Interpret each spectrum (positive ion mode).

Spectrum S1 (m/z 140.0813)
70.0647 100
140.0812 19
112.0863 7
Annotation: C6H10N3O+; most likely C6H9N3O as [M+H]+. No structure assigned. Confidence 0.71. Eluted at 254 s. Collision energy 35.
Fragment ions: 70.0647 C4H8N+; 112.0863 C5H10N3+; 140.0812 C6H10N3O+ precursor

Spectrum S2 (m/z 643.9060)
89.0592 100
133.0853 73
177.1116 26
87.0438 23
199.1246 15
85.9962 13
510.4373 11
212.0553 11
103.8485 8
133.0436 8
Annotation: No confident match or formula. The spectrum may be mixed. Eluted at 260 s. Collision energy 35.

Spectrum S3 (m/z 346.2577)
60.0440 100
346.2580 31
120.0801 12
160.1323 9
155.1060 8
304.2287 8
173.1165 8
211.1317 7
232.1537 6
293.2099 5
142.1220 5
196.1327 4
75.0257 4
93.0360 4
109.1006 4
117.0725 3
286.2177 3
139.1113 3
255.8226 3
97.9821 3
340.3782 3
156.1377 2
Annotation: Tentative formulas, best first: C18H36NO5+ 0.73. Under C18H36NO5+: fragments: 293.2099 C18H29O3+, 232.1537 C11H22NO4+, 173.1165 C9H17O3+, 160.1323 C8H18NO2+, 155.1060 C9H15O2+, 142.1220 C8H16NO+, 120.0801 C8H10N+, 60.0440 C2H6NO+. Eluted at 252 s. Collision energy 35.

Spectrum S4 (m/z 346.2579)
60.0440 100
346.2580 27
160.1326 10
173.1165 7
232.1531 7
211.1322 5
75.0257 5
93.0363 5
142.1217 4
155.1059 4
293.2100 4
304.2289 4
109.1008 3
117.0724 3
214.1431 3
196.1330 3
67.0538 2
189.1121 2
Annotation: Tentative formulas, best first: C18H36NO5+ 0.60. Under C18H36NO5+: main product ions: 293.2100 C18H29O3+, 232.1531 C11H22NO4+, 173.1165 C9H17O3+, 160.1326 C8H18NO2+, 155.1059 C9H15O2+, 142.1217 C8H16NO+, 60.0440 C2H6NO+. Eluted at 256 s. Collision energy 35.

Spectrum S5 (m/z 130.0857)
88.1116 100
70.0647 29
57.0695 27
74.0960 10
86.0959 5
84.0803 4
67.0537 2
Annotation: C6H12NO2+; most likely C6H11NO2 as [M+H]+. No structure assigned. The spectrum may be mixed. Eluted at 255 s. Collision energy 35.

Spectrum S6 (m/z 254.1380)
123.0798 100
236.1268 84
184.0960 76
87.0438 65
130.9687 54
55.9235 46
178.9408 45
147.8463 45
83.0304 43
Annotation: Best ion formula, uncertain: C13H20NO4+. Confidence 0.67. Eluted at 259 s. Collision energy 35.
Fragment ions: 87.0438 C4H7O2+; 123.0798 C8H11O+; 184.0960 C9H14NO3+; 236.1268 C13H18NO3+
Ranked candidates for C13H19NO4 [M+H]+: CC12C(=O)N(CCCO)C(=O)C1(C)C1CCC2O1: 0.12; other: 0.88

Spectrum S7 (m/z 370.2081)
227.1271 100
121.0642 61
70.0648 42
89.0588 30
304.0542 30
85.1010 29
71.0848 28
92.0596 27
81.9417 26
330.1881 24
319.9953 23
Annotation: Not annotated. The spectrum may be mixed. Eluted at 253 s. Collision energy 35.

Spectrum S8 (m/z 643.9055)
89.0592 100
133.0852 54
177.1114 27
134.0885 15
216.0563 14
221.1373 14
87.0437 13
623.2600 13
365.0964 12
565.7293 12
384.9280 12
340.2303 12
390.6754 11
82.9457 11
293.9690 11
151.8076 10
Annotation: No annotation. The spectrum may be mixed. Eluted at 257 s. Collision energy 35.

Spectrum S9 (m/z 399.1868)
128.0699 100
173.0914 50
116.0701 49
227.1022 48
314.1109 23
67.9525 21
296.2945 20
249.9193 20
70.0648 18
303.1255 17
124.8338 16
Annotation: C17H27N4O7+; most likely C17H26N4O7 as [M+H]+. No structure assigned. Likely class: Polypeptides. Confidence 0.79. Eluted at 253 s. Collision energy 35.
Fragment ions: 70.0648 C4H8N+; 116.0701 C5H10NO2+; 128.0699 C6H10NO2+; 173.0914 C7H13N2O3+; 227.1022 C10H15N2O4+; 314.1109 C16H16N3O4+

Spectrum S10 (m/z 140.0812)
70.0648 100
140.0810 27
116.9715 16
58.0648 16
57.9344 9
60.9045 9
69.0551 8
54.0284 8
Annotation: C6H10N3O+; most likely C6H9N3O as [M+H]+. No structure assigned. This scan alone may not settle the call. Confidence 0.70. Eluted at 257 s. Collision energy 35.
Fragment ions: 58.0648 C3H8N+; 70.0648 C4H8N+; 140.0810 C6H10N3O+ precursor

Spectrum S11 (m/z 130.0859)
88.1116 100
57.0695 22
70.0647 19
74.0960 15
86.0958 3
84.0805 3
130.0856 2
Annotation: Composition C6H12NO2+; not identified further. The spectrum may be mixed. Eluted at 258 s. Collision energy 35.

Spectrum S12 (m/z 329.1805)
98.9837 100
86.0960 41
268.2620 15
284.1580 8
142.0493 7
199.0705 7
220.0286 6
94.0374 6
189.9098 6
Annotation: Best ion formula, uncertain: C14H25N4O5+. Another ion of the same compound would help confirm this. Much of the strong signal is not assigned to this ion. The spectrum may be mixed. Eluted at 258 s. Collision energy 35.

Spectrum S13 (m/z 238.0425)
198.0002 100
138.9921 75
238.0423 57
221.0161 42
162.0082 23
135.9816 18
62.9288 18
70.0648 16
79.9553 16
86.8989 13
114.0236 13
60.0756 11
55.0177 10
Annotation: Losses from the precursor: NH3 to 221.0161. Eluted at 262 s. Collision energy 35.

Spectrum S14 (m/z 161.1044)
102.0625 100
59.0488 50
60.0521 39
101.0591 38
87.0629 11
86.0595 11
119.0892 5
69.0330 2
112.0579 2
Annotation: No annotation. The spectrum may be mixed. Eluted at 251 s. Collision energy 35.

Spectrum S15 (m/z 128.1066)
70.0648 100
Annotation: C7H14NO+; most likely C7H13NO as [M+H]+. No structure assigned. This scan alone may not settle the call. Confidence 0.90. Eluted at 262 s. Collision energy 35.
Fragment ions: 70.0648 C4H8N+
Ranked candidates for C7H13NO [M+H]+: 1-[(2R)-Pyrrolidin-2-yl]propan-2-one, CC(=O)CC1CCCN1: 0.18; other: 0.82

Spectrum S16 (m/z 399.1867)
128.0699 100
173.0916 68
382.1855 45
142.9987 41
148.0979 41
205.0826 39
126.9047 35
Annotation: C17H27N4O7+; most likely C17H26N4O7 as [M+H]+. No structure assigned. This scan alone may not settle the call. Confidence 0.77. Eluted at 256 s. Collision energy 35.
Fragment ions: 128.0699 C6H10NO2+; 148.0979 C9H12N2+•; 173.0916 C7H13N2O3+; 205.0826 C10H11N3O2+•

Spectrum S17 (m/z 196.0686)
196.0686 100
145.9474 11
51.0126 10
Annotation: Best ion formula, uncertain: C6H11N3NaO3+. Another ion of the same compound would help confirm this. Eluted at 258 s. Collision energy 35.

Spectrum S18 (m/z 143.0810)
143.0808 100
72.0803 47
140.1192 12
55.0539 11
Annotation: C6H11N2O2+; most likely C6H10N2O2 as [M+H]+. No structure assigned. Confidence 0.79. Eluted at 256 s. Collision energy 35.
Fragment ions: 55.0539 C4H7+; 72.0803 C4H10N+; 143.0808 C6H11N2O2+ precursor
Ranked candidates for C6H10N2O2 [M+H]+: Cyclo(-Ala-Ala), CC1NC(=O)C(C)NC1=O: 0.37; 2-ethyl-2-methylimidazolidine-4,5-dione, CCC1(C)NC(=O)C(=O)N1: 0.03; N-(2-methylprop-1-enylcarbamoyl)formamide, CC(C)=CNC(=O)NC=O: 0.03; other: 0.57

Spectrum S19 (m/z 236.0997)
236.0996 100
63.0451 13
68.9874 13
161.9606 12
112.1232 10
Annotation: Composition C9H15N3NaO3+; not identified further. Another ion of the same compound would help confirm this. Eluted at 258 s. Collision energy 35.

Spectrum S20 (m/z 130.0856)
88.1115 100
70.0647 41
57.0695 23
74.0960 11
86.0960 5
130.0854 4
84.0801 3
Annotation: C6H12NO2+; most likely C6H11NO2 as [M+H]+. No structure assigned. The spectrum may be mixed. Eluted at 252 s. Collision energy 35.

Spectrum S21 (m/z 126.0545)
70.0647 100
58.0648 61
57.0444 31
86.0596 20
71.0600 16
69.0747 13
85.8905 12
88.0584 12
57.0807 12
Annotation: Composition C6H8NO2+; not identified further. This scan alone may not settle the call. Confidence 0.98. Eluted at 256 s. Collision energy 35.
Fragment ions: 70.0647 C4H8N+

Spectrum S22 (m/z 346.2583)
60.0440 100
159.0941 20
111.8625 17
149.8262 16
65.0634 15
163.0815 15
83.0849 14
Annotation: Tentative formulas, best first: C18H36NO5+ 0.19. Eluted at 259 s. Collision energy 35.

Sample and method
MS platform: Obitrap ID-X Tribrid
Run type: pooled QC
Method: HILIC, positive ESI, metabolomics
Run details: material: Bone
Study: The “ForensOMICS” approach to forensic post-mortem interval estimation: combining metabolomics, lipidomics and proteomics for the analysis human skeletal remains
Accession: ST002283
